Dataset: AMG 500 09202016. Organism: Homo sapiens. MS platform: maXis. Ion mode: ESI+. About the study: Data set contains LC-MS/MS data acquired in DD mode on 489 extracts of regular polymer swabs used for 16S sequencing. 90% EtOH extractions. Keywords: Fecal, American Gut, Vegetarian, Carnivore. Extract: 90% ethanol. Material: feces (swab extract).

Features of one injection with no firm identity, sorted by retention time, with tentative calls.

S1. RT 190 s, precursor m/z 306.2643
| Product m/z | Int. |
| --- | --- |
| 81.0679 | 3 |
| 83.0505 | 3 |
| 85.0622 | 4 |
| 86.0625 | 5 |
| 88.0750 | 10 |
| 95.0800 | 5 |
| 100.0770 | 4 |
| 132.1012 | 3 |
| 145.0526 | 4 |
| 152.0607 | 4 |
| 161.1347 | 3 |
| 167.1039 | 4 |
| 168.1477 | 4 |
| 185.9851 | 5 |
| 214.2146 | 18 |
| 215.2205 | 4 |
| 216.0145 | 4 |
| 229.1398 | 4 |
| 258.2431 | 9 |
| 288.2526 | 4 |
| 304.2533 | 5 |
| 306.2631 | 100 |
Tentative composition C16H36NO4+. A better scan would help confirm this.

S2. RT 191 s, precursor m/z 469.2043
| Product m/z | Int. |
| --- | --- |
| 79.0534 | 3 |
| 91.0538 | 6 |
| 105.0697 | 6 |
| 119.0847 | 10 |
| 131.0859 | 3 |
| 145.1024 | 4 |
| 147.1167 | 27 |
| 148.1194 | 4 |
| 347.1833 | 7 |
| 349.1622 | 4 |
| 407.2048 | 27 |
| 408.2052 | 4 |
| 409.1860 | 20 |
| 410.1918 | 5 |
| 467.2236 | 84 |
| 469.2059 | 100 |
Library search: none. No formula scored well. Fragments with one fitting formula: 147.1167 C11H15+, 119.0847 C9H11+, 105.0697 C8H9+, 91.0538 C7H7+.

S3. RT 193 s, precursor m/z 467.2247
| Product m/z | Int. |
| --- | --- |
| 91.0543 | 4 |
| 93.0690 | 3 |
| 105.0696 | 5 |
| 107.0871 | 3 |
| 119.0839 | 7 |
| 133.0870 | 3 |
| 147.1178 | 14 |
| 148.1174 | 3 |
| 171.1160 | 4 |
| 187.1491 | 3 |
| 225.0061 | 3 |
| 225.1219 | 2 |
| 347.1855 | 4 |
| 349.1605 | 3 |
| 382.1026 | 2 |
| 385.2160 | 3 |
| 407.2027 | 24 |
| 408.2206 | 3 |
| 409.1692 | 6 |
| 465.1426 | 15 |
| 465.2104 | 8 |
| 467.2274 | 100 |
Likely formula C22H36O9 ([M+Na]+, ion C22H36NaO9+). A better scan would help confirm this.

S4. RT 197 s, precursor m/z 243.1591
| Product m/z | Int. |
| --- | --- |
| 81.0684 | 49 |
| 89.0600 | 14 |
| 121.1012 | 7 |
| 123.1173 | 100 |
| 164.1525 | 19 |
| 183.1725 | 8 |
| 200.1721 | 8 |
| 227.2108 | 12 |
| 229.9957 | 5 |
Likely formula C13H22O4 ([M+H]+, ion C13H23O4+). A better scan would help confirm this.

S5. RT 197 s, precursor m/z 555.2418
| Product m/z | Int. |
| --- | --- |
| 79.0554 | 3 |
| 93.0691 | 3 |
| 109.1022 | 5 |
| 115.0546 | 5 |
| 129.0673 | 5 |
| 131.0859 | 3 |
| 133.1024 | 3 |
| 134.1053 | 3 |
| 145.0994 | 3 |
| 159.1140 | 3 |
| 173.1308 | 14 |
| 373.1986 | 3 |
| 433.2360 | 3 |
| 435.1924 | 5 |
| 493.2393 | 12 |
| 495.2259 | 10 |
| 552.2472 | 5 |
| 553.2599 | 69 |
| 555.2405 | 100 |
Tentative composition C25H40NaO12+. A better scan would help confirm this.

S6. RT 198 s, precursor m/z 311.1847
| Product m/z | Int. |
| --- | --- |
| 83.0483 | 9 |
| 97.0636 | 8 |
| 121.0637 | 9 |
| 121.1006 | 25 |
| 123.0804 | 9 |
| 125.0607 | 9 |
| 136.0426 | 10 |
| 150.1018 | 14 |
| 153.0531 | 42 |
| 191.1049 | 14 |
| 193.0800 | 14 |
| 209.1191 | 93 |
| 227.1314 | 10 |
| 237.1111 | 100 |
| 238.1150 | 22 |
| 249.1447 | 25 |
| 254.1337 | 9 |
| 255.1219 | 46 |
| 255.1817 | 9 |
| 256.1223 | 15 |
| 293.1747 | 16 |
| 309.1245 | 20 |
Likely formula C17H26O5 ([M+H]+, ion C17H27O5+).

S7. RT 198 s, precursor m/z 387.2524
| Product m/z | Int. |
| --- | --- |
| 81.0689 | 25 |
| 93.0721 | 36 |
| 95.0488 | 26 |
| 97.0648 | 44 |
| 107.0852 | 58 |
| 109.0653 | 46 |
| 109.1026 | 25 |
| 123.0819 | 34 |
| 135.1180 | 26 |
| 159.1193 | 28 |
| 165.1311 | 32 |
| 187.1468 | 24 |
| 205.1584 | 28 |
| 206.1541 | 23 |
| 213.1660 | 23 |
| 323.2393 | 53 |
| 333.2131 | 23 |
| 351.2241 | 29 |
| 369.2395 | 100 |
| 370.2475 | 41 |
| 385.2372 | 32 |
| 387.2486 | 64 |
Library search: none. No formula scored well. Fragments with one fitting formula: 109.0653 C7H9O+, 107.0852 C8H11+.

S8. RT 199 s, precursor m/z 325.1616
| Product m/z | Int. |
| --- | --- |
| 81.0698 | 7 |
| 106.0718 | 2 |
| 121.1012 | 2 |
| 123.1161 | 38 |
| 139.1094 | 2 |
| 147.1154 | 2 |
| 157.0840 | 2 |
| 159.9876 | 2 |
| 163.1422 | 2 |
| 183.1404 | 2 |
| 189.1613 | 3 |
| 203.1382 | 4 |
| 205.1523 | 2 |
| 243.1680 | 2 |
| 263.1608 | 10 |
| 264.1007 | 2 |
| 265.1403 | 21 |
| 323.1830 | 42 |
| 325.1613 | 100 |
Likely formula C15H26O6 ([M+Na]+, ion C15H26NaO6+).
Candidates for C15H26O6 [M+Na]+, with the chance of each: 2,2-bis(acetyloxymethyl)heptyl acetate, CCCCCC(COC(C)=O)(COC(C)=O)COC(C)=O 0.08 | (3,6-diacetyloxy-2,4-dimethylheptyl) acetate, CC(=O)OCC(C)C(OC(C)=O)C(C)CC(C)OC(C)=O 0.08 | not listed 0.84

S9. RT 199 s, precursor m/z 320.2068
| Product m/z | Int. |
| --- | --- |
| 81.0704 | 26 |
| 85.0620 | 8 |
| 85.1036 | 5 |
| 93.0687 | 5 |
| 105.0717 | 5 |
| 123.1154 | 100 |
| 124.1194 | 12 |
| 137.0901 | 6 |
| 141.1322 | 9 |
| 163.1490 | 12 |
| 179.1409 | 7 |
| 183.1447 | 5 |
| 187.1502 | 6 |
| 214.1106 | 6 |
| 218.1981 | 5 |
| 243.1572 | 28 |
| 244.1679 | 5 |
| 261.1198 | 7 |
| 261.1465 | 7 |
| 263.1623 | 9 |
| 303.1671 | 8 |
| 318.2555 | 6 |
Tentative composition C15H30NO6+. A better scan would help confirm this.

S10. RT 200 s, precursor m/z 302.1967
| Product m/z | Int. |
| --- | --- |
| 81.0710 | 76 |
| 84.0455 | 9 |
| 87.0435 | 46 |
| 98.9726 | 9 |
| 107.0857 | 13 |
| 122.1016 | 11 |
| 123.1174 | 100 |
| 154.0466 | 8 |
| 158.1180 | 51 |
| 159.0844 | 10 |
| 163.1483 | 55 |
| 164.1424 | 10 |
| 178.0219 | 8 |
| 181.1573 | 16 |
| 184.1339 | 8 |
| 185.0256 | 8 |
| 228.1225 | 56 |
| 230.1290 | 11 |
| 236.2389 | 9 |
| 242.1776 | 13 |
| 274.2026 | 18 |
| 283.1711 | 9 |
Likely formula C15H27NO5 ([M+H]+, ion C15H28NO5+).

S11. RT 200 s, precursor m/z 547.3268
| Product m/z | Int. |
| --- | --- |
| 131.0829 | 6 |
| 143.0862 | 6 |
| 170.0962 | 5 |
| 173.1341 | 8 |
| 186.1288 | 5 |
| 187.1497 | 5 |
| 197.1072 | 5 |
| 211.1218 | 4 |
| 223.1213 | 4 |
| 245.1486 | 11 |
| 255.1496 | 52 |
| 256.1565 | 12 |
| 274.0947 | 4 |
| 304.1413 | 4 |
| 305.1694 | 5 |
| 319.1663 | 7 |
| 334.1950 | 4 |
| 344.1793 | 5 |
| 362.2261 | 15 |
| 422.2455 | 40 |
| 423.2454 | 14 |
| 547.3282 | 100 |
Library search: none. No formula scored well. Fragments with one fitting formula: 170.0962 C12H12N+, 143.0862 C11H11+.

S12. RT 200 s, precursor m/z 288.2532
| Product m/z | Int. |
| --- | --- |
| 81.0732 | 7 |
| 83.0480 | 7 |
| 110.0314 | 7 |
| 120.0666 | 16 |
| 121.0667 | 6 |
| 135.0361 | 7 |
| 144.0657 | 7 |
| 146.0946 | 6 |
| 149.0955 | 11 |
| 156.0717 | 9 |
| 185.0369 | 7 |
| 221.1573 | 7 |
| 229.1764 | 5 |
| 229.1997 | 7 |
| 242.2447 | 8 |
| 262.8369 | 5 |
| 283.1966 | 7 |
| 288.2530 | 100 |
Tentative composition C16H34NO3+.

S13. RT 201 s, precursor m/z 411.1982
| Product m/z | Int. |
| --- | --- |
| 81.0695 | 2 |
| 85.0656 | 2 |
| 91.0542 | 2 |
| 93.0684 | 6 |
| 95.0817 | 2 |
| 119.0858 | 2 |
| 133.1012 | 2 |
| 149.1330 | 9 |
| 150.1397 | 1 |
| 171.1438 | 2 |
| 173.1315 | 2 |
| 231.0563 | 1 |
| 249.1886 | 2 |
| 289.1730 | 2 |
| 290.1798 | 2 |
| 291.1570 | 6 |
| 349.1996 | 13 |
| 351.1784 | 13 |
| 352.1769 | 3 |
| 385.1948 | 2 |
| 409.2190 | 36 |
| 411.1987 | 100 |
Likely formula C19H32O8 ([M+Na]+, ion C19H32NaO8+).

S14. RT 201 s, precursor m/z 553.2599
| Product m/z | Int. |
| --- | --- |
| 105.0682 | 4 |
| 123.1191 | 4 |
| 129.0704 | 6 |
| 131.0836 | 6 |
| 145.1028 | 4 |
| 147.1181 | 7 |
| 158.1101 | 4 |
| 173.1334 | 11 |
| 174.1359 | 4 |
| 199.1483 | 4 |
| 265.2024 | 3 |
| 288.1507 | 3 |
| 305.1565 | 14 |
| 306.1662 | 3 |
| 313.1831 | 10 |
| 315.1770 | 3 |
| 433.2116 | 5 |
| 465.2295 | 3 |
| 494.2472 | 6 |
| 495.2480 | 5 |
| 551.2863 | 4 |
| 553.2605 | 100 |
Tentative composition C26H42NaO11+. A better scan would help confirm this.

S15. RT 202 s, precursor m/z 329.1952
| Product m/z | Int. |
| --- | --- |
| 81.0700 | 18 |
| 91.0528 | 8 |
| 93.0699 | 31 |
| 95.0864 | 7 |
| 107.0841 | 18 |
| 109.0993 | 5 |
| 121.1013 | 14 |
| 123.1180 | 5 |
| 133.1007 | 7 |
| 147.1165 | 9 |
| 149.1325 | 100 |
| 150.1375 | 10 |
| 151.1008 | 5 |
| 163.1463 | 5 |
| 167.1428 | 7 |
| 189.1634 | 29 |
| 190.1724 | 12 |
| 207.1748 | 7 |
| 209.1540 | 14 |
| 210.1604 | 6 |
Likely formula C17H28O6 ([M+H]+, ion C17H29O6+). Likely class: Carboxylic acids and derivatives.
